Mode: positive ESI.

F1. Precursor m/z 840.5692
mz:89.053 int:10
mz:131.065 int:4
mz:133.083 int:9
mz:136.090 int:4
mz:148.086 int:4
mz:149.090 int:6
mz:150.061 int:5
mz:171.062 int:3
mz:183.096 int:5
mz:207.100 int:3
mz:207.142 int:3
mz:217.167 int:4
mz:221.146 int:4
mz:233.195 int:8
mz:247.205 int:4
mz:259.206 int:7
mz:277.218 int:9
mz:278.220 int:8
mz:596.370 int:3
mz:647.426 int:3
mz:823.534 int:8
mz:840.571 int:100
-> Ion formula probably C42H82NO15+. This scan alone may not settle the call. tR 11.1 min.

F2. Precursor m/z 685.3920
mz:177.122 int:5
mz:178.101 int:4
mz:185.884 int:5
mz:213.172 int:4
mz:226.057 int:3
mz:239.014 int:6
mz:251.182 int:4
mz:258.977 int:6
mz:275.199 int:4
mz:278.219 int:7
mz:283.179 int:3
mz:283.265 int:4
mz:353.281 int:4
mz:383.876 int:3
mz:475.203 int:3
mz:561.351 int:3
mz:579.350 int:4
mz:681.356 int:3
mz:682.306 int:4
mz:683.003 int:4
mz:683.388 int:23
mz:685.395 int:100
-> Ion formula probably C34H62KO11+. Another ion of the same compound would help confirm this. tR 11.2 min.

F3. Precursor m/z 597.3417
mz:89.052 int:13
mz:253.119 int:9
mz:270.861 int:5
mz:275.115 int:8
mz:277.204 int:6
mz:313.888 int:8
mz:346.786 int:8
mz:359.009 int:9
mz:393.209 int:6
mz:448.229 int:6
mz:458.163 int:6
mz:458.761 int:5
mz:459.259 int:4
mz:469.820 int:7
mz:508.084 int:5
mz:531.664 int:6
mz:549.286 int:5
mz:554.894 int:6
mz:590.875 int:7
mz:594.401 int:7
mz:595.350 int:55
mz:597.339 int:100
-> The ion is C30H54KO9+. Another ion of the same compound would help confirm this. tR 11.2 min.

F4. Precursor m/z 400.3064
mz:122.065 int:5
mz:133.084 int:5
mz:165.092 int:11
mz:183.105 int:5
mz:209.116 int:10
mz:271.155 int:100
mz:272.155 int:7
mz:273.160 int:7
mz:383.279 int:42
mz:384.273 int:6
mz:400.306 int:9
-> Tentatively Triton X-45(n=4), CC(C)(C)CC(C)(C)c1ccc(OCCOCCOCCOCCO)cc1 (C22H38O5, [M+NH4]+). Estimated probability 0.57. tR 11.2 min.
Candidates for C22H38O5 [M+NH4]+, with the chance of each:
  Triton X-45(n=4), CC(C)(C)CC(C)(C)c1ccc(OCCOCCOCCOCCO)cc1, p=0.57
  CCCCCC(C)(C)c1ccc(OCCOCCOCCOCCO)cc1, p=0.03
  something else, p=0.40
Fragment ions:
  165.092 C10H13O2+
  209.116 C12H17O3+
  271.155 C14H23O5+
  383.279 C22H39O5+
  384.273 C21H38NO5+
  400.306 C22H42NO5+ precursor

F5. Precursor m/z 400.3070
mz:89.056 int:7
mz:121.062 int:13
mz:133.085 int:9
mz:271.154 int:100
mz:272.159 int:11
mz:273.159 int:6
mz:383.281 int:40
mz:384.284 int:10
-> Tentatively Triton X-45(n=4), CC(C)(C)CC(C)(C)c1ccc(OCCOCCOCCOCCO)cc1 (C22H38O5, [M+NH4]+). Class: Benzene and substituted derivatives. Estimated probability 0.66. tR 11.2 min.
Candidates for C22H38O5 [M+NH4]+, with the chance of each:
  Triton X-45(n=4), CC(C)(C)CC(C)(C)c1ccc(OCCOCCOCCOCCO)cc1, p=0.66
  CCCCCC(C)(C)c1ccc(OCCOCCOCCOCCO)cc1, p=0.03
  something else, p=0.31
Fragment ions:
  271.154 C14H23O5+
  383.281 C22H39O5+

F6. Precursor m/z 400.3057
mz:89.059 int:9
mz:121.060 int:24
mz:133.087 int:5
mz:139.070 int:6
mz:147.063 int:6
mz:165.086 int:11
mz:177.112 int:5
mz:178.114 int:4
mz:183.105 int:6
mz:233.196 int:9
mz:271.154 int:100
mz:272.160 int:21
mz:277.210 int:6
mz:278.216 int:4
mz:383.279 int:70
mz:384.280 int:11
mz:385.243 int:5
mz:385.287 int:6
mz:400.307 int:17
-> Tentatively Triton X-45(n=4), CC(C)(C)CC(C)(C)c1ccc(OCCOCCOCCOCCO)cc1 (C22H38O5, [M+NH4]+). Estimated probability 0.66. tR 11.3 min.
Candidates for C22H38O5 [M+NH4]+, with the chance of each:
  Triton X-45(n=4), CC(C)(C)CC(C)(C)c1ccc(OCCOCCOCCOCCO)cc1, p=0.66
  CCCCCC(C)(C)c1ccc(OCCOCCOCCOCCO)cc1, p=0.03
  something else, p=0.31
Fragment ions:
  271.154 C14H23O5+
  383.279 C22H39O5+
  400.307 C22H42NO5+ precursor

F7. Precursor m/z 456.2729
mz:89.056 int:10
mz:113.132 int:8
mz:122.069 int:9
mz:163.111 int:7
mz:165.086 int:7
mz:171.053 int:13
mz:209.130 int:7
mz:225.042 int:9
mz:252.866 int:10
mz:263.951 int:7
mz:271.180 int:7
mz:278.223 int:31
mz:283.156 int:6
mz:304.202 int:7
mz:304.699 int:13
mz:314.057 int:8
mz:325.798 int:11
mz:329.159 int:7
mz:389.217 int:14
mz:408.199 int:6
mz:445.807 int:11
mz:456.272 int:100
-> Small ions: 113.132 C8H17+. tR 11.3 min.

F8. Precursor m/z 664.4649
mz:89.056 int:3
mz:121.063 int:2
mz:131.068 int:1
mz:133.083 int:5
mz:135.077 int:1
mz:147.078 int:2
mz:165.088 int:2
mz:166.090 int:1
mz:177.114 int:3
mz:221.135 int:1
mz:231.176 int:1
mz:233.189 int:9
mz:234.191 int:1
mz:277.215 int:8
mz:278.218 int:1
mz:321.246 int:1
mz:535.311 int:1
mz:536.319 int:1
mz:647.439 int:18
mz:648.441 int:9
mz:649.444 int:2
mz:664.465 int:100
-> Tentatively Oxtoxynol-10, CC(C)(C)CC(C)(C)c1ccc(OCCOCCOCCOCCOCCOCCOCCOCCOCCOCCO)cc1 (C34H62O11, [M+NH4]+). Estimated probability 0.59. tR 11.3 min.
Candidates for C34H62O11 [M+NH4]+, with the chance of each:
  Oxtoxynol-10, CC(C)(C)CC(C)(C)c1ccc(OCCOCCOCCOCCOCCOCCOCCOCCOCCOCCO)cc1, p=0.59
  CCCCCCCCc1ccc(OCCOCCOCCOCCOCCOCCOCCOCCOCCOCCO)cc1, p=0.10
  CCCCCC(C)(C)c1ccc(OCCOCCOCCOCCOCCOCCOCCOCCOCCOCCO)cc1, p=0.04
  something else, p=0.27
Fragment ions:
  121.063 C8H9O+
  131.068 C6H11O3+
  233.189 C16H25O+
  277.215 C18H29O2+
  535.311 C26H47O11+
  647.439 C34H63O11+
  664.465 C34H66NO11+ precursor

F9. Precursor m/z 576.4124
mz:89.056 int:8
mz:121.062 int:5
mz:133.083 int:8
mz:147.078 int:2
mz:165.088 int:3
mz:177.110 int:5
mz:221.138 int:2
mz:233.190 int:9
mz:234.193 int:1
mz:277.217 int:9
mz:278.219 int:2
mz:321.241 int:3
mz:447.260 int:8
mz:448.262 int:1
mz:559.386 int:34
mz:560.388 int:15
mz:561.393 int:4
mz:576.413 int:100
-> [M+NH4]+ of C30H54O9, probably Anapoe-X-114, CC(C)(C)CC(C)(C)c1ccc(OCCOCCOCCOCCOCCOCCOCCOCCO)cc1. Estimated probability 0.75. tR 11.4 min.
Candidates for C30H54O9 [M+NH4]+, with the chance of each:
  Anapoe-X-114, CC(C)(C)CC(C)(C)c1ccc(OCCOCCOCCOCCOCCOCCOCCOCCO)cc1, p=0.75
  CCCCCCCCc1ccc(OCCOCCOCCOCCOCCOCCOCCOCCO)cc1, p=0.04
  something else, p=0.21
Fragment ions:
  177.110 C8H17O4+ (piece *CCOCCOCCOCCO)
  221.138 C10H21O5+ (piece *CCOCCOCCOCCOCCO)
  233.190 C16H25O+ (piece *CCOc1ccc(C(C)(C)CC(C)(C)C)cc1)
  277.217 C18H29O2+ (piece *CCOCCOc1ccc(C(C)(C)CC(C)(C)C)cc1)
  447.260 C22H39O9+ (piece *c1ccc(OCCOCCOCCOCCOCCOCCOCCOCCO)cc1)
  559.386 C30H55O9+
  576.413 C30H58NO9+ precursor

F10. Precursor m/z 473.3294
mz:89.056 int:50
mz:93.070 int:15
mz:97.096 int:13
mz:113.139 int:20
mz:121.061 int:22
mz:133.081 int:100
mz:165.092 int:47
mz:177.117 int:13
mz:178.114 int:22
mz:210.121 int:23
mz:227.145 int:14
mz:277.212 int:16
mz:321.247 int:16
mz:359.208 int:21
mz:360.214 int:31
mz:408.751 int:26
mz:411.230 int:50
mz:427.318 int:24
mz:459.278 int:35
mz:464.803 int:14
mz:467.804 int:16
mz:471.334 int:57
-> Ion formula probably C26H47O7+. The selected precursor is its M+2 isotope peak. tR 11.4 min.

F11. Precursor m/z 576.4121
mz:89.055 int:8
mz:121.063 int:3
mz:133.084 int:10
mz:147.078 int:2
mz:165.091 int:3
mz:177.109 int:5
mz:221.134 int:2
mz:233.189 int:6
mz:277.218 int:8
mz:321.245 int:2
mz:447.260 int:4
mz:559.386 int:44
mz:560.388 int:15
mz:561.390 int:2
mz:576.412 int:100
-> [M+NH4]+ of C30H54O9, probably Anapoe-X-114, CC(C)(C)CC(C)(C)c1ccc(OCCOCCOCCOCCOCCOCCOCCOCCO)cc1. Class: Benzene and substituted derivatives. Estimated probability 0.75. tR 11.4 min.
Candidates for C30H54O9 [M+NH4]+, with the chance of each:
  Anapoe-X-114, CC(C)(C)CC(C)(C)c1ccc(OCCOCCOCCOCCOCCOCCOCCOCCO)cc1, p=0.75
  CCCCCCCCc1ccc(OCCOCCOCCOCCOCCOCCOCCOCCO)cc1, p=0.04
  something else, p=0.21
Fragment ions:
  121.063 C8H9O+
  165.091 C10H13O2+
  233.189 C16H25O+ (piece *CCOc1ccc(C(C)(C)CC(C)(C)C)cc1)
  277.218 C18H29O2+ (piece *CCOCCOc1ccc(C(C)(C)CC(C)(C)C)cc1)
  447.260 C22H39O9+ (piece *c1ccc(OCCOCCOCCOCCOCCOCCOCCOCCO)cc1)
  559.386 C30H55O9+
  576.412 C30H58NO9+ precursor

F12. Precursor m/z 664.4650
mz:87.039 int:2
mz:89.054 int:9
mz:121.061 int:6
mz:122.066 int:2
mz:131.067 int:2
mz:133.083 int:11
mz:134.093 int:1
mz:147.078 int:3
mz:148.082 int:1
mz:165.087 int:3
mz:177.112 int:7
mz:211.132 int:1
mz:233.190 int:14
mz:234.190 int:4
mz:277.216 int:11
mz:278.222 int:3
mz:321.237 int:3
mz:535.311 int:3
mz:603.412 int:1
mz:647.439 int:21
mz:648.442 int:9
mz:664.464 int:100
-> Tentatively Oxtoxynol-10, CC(C)(C)CC(C)(C)c1ccc(OCCOCCOCCOCCOCCOCCOCCOCCOCCOCCO)cc1 (C34H62O11, [M+NH4]+). Estimated probability 0.59. tR 11.4 min.
Candidates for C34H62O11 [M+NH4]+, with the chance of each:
  Oxtoxynol-10, CC(C)(C)CC(C)(C)c1ccc(OCCOCCOCCOCCOCCOCCOCCOCCOCCOCCO)cc1, p=0.59
  CCCCCCCCc1ccc(OCCOCCOCCOCCOCCOCCOCCOCCOCCOCCO)cc1, p=0.10
  CCCCCC(C)(C)c1ccc(OCCOCCOCCOCCOCCOCCOCCOCCOCCOCCO)cc1, p=0.04
  something else, p=0.27
Fragment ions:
  177.112 C8H17O4+
  211.132 C12H19O3+
  233.190 C16H25O+
  277.216 C18H29O2+
  535.311 C26H47O11+
  603.412 C32H59O10+
  647.439 C34H63O11+
  664.464 C34H66NO11+ precursor

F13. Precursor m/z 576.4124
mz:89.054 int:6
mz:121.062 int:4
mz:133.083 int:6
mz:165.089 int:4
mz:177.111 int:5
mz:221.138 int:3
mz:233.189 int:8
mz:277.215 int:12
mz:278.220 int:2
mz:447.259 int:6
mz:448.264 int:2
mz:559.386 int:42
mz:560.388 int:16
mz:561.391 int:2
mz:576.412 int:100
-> [M+NH4]+ of C30H54O9, probably Anapoe-X-114, CC(C)(C)CC(C)(C)c1ccc(OCCOCCOCCOCCOCCOCCOCCOCCO)cc1. Estimated probability 0.75. tR 11.4 min.
Candidates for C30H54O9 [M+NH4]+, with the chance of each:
  Anapoe-X-114, CC(C)(C)CC(C)(C)c1ccc(OCCOCCOCCOCCOCCOCCOCCOCCO)cc1, p=0.75
  CCCCCCCCc1ccc(OCCOCCOCCOCCOCCOCCOCCOCCO)cc1, p=0.04
  something else, p=0.21
Fragment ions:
  165.089 C10H13O2+
  177.111 C8H17O4+ (piece *CCOCCOCCOCCO)
  221.138 C10H21O5+ (piece *CCOCCOCCOCCOCCO)
  233.189 C16H25O+ (piece *CCOc1ccc(C(C)(C)CC(C)(C)C)cc1)
  277.215 C18H29O2+ (piece *CCOCCOc1ccc(C(C)(C)CC(C)(C)C)cc1)
  447.259 C22H39O9+ (piece *c1ccc(OCCOCCOCCOCCOCCOCCOCCOCCO)cc1)
  559.386 C30H55O9+
  576.412 C30H58NO9+ precursor

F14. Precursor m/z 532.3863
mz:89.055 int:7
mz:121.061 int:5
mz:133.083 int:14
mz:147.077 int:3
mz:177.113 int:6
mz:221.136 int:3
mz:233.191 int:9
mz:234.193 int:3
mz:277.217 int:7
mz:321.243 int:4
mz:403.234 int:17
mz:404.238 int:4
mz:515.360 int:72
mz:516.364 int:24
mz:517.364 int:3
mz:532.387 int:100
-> [M+NH4]+ of C28H50O8, probably CC(C)(C)CC(C)(C)c1ccc(OCCOCCOCCOCCOCCOCCOCCO)cc1. Class: Benzene and substituted derivatives. Estimated probability 0.76. tR 11.4 min.
Candidates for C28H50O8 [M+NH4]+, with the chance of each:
  CC(C)(C)CC(C)(C)c1ccc(OCCOCCOCCOCCOCCOCCOCCO)cc1, p=0.76
  CCCCCC(C)(C)c1ccc(OCCOCCOCCOCCOCCOCCOCCO)cc1, p=0.04
  something else, p=0.20
Fragment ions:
  233.191 C16H25O+ (piece *CCOc1ccc(C(C)(C)CC(C)(C)C)cc1)
  277.217 C18H29O2+ (piece *CCOCCOc1ccc(C(C)(C)CC(C)(C)C)cc1)
  403.234 C20H35O8+ (piece *c1ccc(OCCOCCOCCOCCOCCOCCOCCO)cc1)
  515.360 C28H51O8+
  532.387 C28H54NO8+ precursor

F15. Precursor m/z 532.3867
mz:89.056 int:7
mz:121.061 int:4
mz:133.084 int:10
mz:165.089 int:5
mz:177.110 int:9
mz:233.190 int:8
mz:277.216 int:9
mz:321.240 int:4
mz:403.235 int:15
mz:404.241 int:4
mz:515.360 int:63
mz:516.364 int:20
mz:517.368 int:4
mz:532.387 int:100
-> [M+NH4]+ of C28H50O8, probably CC(C)(C)CC(C)(C)c1ccc(OCCOCCOCCOCCOCCOCCOCCO)cc1. Estimated probability 0.76. tR 11.4 min.
Candidates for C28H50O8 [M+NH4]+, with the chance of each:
  CC(C)(C)CC(C)(C)c1ccc(OCCOCCOCCOCCOCCOCCOCCO)cc1, p=0.76
  CCCCCC(C)(C)c1ccc(OCCOCCOCCOCCOCCOCCOCCO)cc1, p=0.04
  something else, p=0.20
Fragment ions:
  233.190 C16H25O+ (piece *CCOc1ccc(C(C)(C)CC(C)(C)C)cc1)
  277.216 C18H29O2+ (piece *CCOCCOc1ccc(C(C)(C)CC(C)(C)C)cc1)
  515.360 C28H51O8+
  532.387 C28H54NO8+ precursor

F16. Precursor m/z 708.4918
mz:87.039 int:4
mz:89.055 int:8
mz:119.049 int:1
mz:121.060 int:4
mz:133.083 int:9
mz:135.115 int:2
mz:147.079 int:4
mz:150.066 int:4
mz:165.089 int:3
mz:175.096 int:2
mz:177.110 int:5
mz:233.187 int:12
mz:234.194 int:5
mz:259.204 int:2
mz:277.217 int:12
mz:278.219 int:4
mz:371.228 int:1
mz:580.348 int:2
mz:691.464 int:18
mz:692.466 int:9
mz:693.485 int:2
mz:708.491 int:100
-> Tentatively Octoxynol-11, CC(C)(C)CC(C)(C)c1ccc(OCCOCCOCCOCCOCCOCCOCCOCCOCCOCCOCCO)cc1 (C36H66O12, [M+NH4]+). Estimated probability 0.50. tR 11.4 min.
Candidates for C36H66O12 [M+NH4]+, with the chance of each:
  Octoxynol-11, CC(C)(C)CC(C)(C)c1ccc(OCCOCCOCCOCCOCCOCCOCCOCCOCCOCCOCCO)cc1, p=0.50
  CCCCCCCCc1ccc(OCCOCCOCCOCCOCCOCCOCCOCCOCCOCCOCCO)cc1, p=0.11
  something else, p=0.39
Fragment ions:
  119.049 C8H7O+
  135.115 C10H15+
  147.079 C10H11O+
  165.089 C10H13O2+
  175.096 C8H15O4+
  177.110 C8H17O4+
  233.187 C16H25O+
  259.204 C18H27O+
  277.217 C18H29O2+
  371.228 C16H35O9+
  691.464 C36H67O12+
  708.491 C36H70NO12+ precursor

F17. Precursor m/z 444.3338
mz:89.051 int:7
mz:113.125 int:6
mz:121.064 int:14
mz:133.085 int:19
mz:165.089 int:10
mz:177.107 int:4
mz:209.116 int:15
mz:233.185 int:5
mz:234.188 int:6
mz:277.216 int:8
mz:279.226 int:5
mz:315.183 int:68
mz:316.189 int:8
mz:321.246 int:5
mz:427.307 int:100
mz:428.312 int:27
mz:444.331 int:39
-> [M+NH4]+ of C24H42O6, probably CC(C)(C)CC(C)(C)c1ccc(OCCOCCOCCOCCOCCO)cc1. Estimated probability 0.73. tR 11.5 min.
Candidates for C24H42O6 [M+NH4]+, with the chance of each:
  CC(C)(C)CC(C)(C)c1ccc(OCCOCCOCCOCCOCCO)cc1, p=0.73
  CCCCCC(C)(C)c1ccc(OCCOCCOCCOCCOCCO)cc1, p=0.05
  something else, p=0.22
Fragment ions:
  121.064 C8H9O+
  165.089 C10H13O2+
  209.116 C12H17O3+
  427.307 C24H43O6+
  444.331 C24H46NO6+ precursor

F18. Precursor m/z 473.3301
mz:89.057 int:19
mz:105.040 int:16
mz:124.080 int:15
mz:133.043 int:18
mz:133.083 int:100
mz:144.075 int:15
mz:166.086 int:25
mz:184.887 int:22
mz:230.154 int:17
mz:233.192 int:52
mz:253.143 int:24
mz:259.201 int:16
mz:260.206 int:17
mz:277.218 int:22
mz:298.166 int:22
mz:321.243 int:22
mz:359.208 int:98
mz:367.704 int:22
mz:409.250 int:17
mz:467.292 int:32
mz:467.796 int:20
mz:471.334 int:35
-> Ion formula probably C26H47O7+. The selected precursor is its M+2 isotope peak. tR 11.5 min.

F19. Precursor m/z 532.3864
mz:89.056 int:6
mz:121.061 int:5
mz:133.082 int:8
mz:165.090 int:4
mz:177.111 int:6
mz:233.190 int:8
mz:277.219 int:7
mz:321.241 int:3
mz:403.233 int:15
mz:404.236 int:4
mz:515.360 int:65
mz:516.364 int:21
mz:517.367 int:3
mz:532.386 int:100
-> [M+NH4]+ of C28H50O8, probably CC(C)(C)CC(C)(C)c1ccc(OCCOCCOCCOCCOCCOCCOCCO)cc1. Class: Benzene and substituted derivatives. Estimated probability 0.76. tR 11.5 min.
Candidates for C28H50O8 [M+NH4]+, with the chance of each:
  CC(C)(C)CC(C)(C)c1ccc(OCCOCCOCCOCCOCCOCCOCCO)cc1, p=0.76
  CCCCCC(C)(C)c1ccc(OCCOCCOCCOCCOCCOCCOCCO)cc1, p=0.04
  something else, p=0.20
Fragment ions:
  165.090 C10H13O2+
  233.190 C16H25O+ (piece *CCOc1ccc(C(C)(C)CC(C)(C)C)cc1)
  403.233 C20H35O8+ (piece *c1ccc(OCCOCCOCCOCCOCCOCCOCCO)cc1)
  515.360 C28H51O8+
  532.386 C28H54NO8+ precursor

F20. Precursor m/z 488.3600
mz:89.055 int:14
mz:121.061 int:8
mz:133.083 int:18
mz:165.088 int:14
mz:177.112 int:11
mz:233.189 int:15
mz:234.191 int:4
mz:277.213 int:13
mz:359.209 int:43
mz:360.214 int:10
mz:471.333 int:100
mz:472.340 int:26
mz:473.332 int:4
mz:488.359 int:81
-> [M+NH4]+ of C26H46O7, probably CC(C)(C)CC(C)(C)c1ccc(OCCOCCOCCOCCOCCOCCO)cc1. This scan alone may not settle the call. Estimated probability 0.73. tR 11.5 min.
Candidates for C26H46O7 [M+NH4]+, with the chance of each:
  CC(C)(C)CC(C)(C)c1ccc(OCCOCCOCCOCCOCCOCCO)cc1, p=0.73
  something else, p=0.27
Fragment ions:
  233.189 C16H25O+ (piece *CCOc1ccc(C(C)(C)CC(C)(C)C)cc1)
  471.333 C26H47O7+
  488.359 C26H50NO7+ precursor

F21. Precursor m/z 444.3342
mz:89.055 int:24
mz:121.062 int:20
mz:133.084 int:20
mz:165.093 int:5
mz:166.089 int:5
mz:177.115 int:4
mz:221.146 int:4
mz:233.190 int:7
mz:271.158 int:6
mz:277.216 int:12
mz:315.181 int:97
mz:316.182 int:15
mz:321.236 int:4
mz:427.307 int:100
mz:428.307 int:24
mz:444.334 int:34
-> [M+NH4]+ of C24H42O6, probably CC(C)(C)CC(C)(C)c1ccc(OCCOCCOCCOCCOCCO)cc1. Class: Benzene and substituted derivatives. This scan alone may not settle the call. Estimated probability 0.72. tR 11.5 min.
Candidates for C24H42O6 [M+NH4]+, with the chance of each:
  CC(C)(C)CC(C)(C)c1ccc(OCCOCCOCCOCCOCCO)cc1, p=0.72
  something else, p=0.28
Fragment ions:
  233.190 C16H25O+ (piece *CCOc1ccc(C(C)(C)CC(C)(C)C)cc1)
  315.181 C16H27O6+ (piece *c1ccc(OCCOCCOCCOCCOCCO)cc1)
  427.307 C24H43O6+
  444.334 C24H46NO6+ precursor

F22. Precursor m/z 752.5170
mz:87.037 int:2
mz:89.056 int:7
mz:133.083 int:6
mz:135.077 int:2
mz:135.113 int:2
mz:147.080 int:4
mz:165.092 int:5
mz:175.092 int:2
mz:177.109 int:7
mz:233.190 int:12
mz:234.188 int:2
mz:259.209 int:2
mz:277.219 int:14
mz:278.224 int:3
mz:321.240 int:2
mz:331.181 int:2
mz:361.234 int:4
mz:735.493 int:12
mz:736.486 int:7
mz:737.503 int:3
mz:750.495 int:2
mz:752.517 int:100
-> The ion is C38H74NO13+. This scan alone may not settle the call. tR 11.5 min.

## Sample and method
Sample origin: Citrus sinensis
MS platform: maXis 4G
Material: leaf
Extract: ethanol (100%)
Project: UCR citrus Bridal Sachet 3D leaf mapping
